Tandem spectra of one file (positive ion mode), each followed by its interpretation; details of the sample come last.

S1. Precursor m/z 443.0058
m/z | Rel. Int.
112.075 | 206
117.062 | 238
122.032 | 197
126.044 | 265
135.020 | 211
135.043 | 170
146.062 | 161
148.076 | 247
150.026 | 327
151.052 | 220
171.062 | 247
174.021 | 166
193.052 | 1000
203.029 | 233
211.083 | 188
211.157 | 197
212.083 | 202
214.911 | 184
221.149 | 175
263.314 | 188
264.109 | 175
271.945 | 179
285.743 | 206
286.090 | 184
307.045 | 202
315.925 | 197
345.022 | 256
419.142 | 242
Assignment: Candidate ion formulas, none certain: C15H21BrKN2O4S+, score 0.35. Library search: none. RT = 239 s

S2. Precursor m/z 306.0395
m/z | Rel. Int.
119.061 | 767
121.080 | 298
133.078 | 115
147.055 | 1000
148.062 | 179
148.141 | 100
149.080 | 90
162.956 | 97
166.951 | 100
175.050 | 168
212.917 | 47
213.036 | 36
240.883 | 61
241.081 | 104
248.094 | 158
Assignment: Candidate ion formulas, none certain: C9H12N3O7S+, score 0.14. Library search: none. RT = 243 s

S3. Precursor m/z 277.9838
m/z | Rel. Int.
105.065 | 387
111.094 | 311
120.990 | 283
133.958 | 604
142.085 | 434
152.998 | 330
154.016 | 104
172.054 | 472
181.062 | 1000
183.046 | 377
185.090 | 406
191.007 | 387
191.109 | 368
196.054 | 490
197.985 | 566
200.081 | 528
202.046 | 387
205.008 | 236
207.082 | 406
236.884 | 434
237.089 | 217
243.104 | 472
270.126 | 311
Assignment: Formula: undetermined. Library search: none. RT = 260 s

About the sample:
Mass spectrometer: maXis
Method: Bruker maXis qTOF, positive ESI, C18 reversed phase LC-MS/MS
Material: natural product library compound MLS001140850
Run type: standard
Dataset: NIH Natural Products Library
